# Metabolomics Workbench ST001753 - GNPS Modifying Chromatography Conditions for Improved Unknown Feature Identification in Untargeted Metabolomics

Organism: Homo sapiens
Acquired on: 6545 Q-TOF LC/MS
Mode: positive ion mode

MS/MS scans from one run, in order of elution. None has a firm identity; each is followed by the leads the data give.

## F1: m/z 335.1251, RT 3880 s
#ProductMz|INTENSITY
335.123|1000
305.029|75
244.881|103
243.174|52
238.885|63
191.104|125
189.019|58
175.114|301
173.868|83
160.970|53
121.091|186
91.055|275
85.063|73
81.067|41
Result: By mass alone: 91.055 C7H7+. Often a marker: 91.055 (benzyl or tropylium); isomers are possible. No confident formula. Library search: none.

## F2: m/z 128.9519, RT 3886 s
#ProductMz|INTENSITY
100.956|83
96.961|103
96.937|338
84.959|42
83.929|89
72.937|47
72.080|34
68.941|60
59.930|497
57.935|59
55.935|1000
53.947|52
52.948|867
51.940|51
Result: Reads as inorganic or metal-containing ion.

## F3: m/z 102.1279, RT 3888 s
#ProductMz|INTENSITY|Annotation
102.128|342|C6H16N+ precursor
74.936|19|
74.097|363|C4H12N+ loss of C2H4
73.935|15|
72.081|97|C4H10N+ loss of C2H6
67.935|14|
58.065|1000|C3H8N+ loss of C3H8
57.936|31|
57.071|56|C4H9+ loss of C2H7N
55.955|14|
46.066|340|C2H8N+ loss of C4H8
46.029|12|
44.050|84|C2H6N+ loss of C4H10
41.039|88|C3H5+ loss of C3H11N
Result: Tentatively Triethylamine, CCN(CC)CC or a related isomer (C6H15N, [M+H]+).
Candidates for C6H15N [M+H]+, with the chance of each: Triethylamine, CCN(CC)CC 48%; something else 52%

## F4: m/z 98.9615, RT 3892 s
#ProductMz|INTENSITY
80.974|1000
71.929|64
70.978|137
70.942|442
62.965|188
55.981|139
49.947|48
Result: Reads as inorganic or metal-containing ion.

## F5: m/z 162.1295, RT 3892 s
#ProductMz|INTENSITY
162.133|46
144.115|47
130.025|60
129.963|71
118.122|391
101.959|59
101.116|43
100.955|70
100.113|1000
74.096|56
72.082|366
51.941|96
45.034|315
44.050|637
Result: By mass alone: 74.096 C4H12N+, 44.050 C2H6N+. No confident formula. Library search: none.

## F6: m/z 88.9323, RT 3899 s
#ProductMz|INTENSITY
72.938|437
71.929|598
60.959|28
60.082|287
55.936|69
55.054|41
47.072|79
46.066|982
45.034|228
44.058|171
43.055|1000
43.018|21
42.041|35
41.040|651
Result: Likely iron adduct ion: FeHO2+.

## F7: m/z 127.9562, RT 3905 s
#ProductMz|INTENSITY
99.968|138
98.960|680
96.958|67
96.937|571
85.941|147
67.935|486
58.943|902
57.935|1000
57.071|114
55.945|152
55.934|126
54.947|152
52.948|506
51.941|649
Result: Reads as inorganic or metal-containing ion.

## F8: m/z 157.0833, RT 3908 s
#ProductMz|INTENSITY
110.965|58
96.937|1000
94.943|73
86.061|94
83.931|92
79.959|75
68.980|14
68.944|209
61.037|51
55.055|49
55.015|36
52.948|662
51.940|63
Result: Reads as inorganic or metal-containing ion.

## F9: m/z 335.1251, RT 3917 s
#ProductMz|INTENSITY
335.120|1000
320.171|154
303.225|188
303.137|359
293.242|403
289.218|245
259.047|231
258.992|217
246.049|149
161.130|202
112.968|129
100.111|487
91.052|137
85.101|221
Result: By mass alone: 100.111 C6H14N+, 85.101 C6H13+. No confident formula. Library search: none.

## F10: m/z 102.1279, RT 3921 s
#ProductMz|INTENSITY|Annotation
102.128|496|C6H16N+ precursor
83.930|13|
74.097|740|C4H12N+ loss of C2H4
74.061|21|
73.938|44|
72.081|78|C4H10N+ loss of C2H6
67.934|18|
58.066|1000|C3H8N+ loss of C3H8
57.071|79|C4H9+ loss of C2H7N
56.049|14|
46.066|497|C2H8N+ loss of C4H8
46.029|89|
44.050|65|C2H6N+ loss of C4H10
41.037|31|
Result: Tentatively Triethylamine, CCN(CC)CC or a related isomer (C6H15N, [M+H]+).
Candidates for C6H15N [M+H]+, with the chance of each: Triethylamine, CCN(CC)CC 47%; something else 53%

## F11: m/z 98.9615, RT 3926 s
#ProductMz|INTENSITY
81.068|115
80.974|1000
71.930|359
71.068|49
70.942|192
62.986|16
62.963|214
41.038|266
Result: Reads as inorganic or metal-containing ion.

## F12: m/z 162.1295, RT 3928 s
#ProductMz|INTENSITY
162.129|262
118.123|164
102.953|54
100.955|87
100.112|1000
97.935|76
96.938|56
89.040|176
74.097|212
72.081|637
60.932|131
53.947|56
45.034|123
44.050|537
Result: By mass alone: 100.112 C6H14N+, 74.097 C4H12N+, 72.081 C4H10N+, 44.050 C2H6N+. No confident formula. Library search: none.

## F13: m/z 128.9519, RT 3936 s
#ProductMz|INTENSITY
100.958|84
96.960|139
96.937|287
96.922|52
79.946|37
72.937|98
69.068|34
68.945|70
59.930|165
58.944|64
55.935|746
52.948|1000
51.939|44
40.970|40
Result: Reads as inorganic or metal-containing ion.

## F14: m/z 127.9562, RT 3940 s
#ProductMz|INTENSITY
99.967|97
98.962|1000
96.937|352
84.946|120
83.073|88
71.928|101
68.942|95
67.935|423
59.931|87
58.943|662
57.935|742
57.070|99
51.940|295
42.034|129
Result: Reads as inorganic or metal-containing ion.

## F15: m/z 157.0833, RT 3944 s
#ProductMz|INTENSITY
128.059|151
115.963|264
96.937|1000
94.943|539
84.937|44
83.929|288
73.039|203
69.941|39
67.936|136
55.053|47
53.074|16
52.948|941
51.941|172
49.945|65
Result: Reads as inorganic or metal-containing ion.

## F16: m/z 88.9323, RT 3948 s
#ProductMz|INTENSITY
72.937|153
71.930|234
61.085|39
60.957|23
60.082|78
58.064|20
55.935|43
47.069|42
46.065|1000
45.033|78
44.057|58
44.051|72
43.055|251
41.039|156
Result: Likely iron adduct ion: FeHO2+.

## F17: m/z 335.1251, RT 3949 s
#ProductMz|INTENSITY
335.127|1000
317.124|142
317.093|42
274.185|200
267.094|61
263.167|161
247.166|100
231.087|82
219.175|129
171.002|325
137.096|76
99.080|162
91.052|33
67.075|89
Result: Best ion formula, uncertain: C19H20NaO4+.

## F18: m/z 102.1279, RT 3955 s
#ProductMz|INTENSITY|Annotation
102.128|521|C6H16N+ precursor
74.097|400|C4H12N+ loss of C2H4
74.059|23|
72.937|19|
72.081|83|C4H10N+ loss of C2H6
69.943|20|
58.066|1000|C3H8N+ loss of C3H8
57.070|78|C4H9+ loss of C2H7N
56.058|20|
56.049|26|
46.066|483|C2H8N+ loss of C4H8
46.030|57|
44.050|193|C2H6N+ loss of C4H10
41.039|93|C3H5+ loss of C3H11N
Result: Tentatively Triethylamine, CCN(CC)CC or a related isomer (C6H15N, [M+H]+).
Candidates for C6H15N [M+H]+, with the chance of each: Triethylamine, CCN(CC)CC 47%; something else 53%

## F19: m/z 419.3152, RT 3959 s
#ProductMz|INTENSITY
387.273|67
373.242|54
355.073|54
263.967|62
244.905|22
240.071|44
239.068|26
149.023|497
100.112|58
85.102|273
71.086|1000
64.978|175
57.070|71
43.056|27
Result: Tentative formulas, best first: C26H43O4+ (score 0.57, explains 46%). If right, neutral C26H42O4, [M+H]+. Under C26H43O4+: fragment formulas: 149.023 C8H5O3+, 85.102 C6H13+, 71.086 C5H11+, 57.070 C4H9+. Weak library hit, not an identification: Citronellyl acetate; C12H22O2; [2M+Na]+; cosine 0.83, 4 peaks.

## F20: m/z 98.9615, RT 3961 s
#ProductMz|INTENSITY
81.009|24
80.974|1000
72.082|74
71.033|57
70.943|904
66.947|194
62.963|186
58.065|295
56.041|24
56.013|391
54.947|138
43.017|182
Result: Reads as inorganic or metal-containing ion.

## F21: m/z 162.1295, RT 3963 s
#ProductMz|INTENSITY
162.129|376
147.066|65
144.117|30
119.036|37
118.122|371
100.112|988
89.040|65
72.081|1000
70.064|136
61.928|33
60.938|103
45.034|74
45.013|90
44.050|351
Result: By mass alone: 100.112 C6H14N+, 89.040 C7H5+, 72.081 C4H10N+, 44.050 C2H6N+. No confident formula. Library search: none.

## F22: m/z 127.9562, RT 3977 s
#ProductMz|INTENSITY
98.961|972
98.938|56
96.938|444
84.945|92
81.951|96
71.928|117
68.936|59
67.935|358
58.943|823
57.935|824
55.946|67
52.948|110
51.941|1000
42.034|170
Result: Reads as inorganic or metal-containing ion.

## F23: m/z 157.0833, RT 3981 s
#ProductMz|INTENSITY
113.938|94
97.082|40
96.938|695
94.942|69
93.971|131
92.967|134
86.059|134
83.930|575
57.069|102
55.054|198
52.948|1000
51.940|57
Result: Reads as inorganic or metal-containing ion.

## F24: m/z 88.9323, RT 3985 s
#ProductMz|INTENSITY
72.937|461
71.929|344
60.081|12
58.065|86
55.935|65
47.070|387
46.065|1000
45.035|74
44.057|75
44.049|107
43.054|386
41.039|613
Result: Likely iron adduct ion: FeHO2+.

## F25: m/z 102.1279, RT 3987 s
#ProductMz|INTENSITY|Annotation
102.127|397|C6H16N+ precursor
74.096|590|C4H12N+ loss of C2H4
73.953|38|
73.933|45|
73.088|28|
72.939|27|
72.081|333|C4H10N+ loss of C2H6
58.065|1000|C3H8N+ loss of C3H8
57.935|38|
57.071|45|C4H9+ loss of C2H7N
46.065|473|C2H8N+ loss of C4H8
46.029|66|
44.050|183|C2H6N+ loss of C4H10
41.039|79|C3H5+ loss of C3H11N
Result: Tentatively Triethylamine, CCN(CC)CC or a related isomer (C6H15N, [M+H]+). Class: Organonitrogen compounds.
Candidates for C6H15N [M+H]+, with the chance of each: Triethylamine, CCN(CC)CC 48%; something else 52%

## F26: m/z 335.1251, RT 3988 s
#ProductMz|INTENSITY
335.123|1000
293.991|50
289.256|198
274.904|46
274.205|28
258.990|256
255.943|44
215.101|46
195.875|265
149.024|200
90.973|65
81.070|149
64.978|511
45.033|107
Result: By mass alone: 81.070 C6H9+, 45.033 C2H5O+. No confident formula. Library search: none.

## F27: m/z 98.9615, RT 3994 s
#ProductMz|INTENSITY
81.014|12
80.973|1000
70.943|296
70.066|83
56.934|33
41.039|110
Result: Reads as inorganic or metal-containing ion.

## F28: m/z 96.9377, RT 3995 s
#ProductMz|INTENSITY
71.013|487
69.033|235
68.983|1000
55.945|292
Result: Reads as inorganic or metal-containing ion. A better scan would help confirm this.

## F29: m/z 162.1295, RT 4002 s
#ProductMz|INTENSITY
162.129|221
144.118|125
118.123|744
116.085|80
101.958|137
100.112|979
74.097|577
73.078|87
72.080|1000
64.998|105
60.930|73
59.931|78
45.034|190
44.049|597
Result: Losses from the precursor: H2O to 144.118. By mass alone: 100.112 C6H14N+, 72.080 C4H10N+, 44.049 C2H6N+. No confident formula. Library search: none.
